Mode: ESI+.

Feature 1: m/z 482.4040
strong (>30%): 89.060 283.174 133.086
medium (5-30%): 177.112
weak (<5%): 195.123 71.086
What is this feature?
C25H56NO7+; most likely C25H52O7 as [M+NH4]+. No structure assigned. Class: Organooxygen compounds. tR 389 s.
Annotated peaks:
  195.123 C8H19O5+
  283.174 C12H27O7+
Ranked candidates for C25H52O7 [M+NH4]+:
  CCCCCCCCCCCCCOCCOCCOCCOCCOCCOCCO (16%)
  CCCCCCCCCCCC(C)OCCOCCOCCOCCOCCOCCO (in silico) (8%)
  not listed (76%)

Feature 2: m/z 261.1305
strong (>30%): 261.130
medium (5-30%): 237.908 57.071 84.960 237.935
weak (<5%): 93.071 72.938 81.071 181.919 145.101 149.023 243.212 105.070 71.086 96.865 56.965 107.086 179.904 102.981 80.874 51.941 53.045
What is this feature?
Ion formula probably C10H22NaO6+. This ion alone may not settle the call. tR 415 s.

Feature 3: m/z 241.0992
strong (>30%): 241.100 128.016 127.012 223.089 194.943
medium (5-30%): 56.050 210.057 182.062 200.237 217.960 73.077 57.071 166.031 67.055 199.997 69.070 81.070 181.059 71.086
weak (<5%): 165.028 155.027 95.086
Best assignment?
Mass differences fit H2O to 223.089, CH5N to 210.057. By mass alone: 95.086 C7H11+, 81.070 C6H9+, 73.077 C3H9N2+, 71.086 C5H11+, 69.070 C5H9+, 67.055 C5H7+, 57.071 C4H9+, 56.050 C3H6N+. tR 433 s.

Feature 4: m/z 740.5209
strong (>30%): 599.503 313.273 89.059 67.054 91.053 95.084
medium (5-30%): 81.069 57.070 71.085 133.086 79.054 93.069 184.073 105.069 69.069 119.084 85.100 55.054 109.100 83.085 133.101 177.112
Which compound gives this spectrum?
Composition C41H75NO8P+; not identified further. Class: Glycerophospholipids. This scan alone may not settle the call. tR 235 s.
Annotated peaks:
  55.054 C4H7+
  57.070 C4H9+
  67.054 C5H7+
  69.069 C5H9+
  71.085 C5H11+
  79.054 C6H7+
  81.069 C6H9+
  83.085 C6H11+
  85.100 C6H13+
  184.073 C5H15NO4P+
  313.273 C19H37O3+
  599.503 C39H67O4+

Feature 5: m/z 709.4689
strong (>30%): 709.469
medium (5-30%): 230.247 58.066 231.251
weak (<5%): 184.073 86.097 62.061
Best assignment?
Ion formula probably C34H70NaO13+. This ion alone may not settle the call. tR 170 s.

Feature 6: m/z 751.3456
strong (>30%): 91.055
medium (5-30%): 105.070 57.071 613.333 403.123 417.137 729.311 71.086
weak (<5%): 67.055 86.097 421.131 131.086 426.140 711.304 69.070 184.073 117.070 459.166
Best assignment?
Candidate ion formulas, none certain: C37H55N2O12S+ (92% of fragment height). By mass alone: 105.070 C8H9+, 91.055 C7H7+, 71.086 C5H11+, 57.071 C4H9+. Commonly read as 91.055 (benzyl or tropylium), though other structures fit. tR 347 s.

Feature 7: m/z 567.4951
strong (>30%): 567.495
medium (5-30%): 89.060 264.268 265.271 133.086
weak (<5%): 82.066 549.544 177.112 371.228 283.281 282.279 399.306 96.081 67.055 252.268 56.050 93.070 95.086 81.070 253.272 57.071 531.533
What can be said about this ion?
By mass alone: 96.081 C6H10N+, 95.086 C7H11+, 93.070 C7H9+, 89.060 C4H9O2+, 82.066 C5H8N+, 81.070 C6H9+, 67.055 C5H7+, 57.071 C4H9+, 56.050 C3H6N+. Commonly read as 89.060 (polyethylene glycol unit), though other structures fit. tR 274 s.

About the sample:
Acquired on: q-exactive plus
Study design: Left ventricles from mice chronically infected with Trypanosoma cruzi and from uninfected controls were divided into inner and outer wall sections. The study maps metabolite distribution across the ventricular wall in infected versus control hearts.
This injection: run type: pooled QC
Study: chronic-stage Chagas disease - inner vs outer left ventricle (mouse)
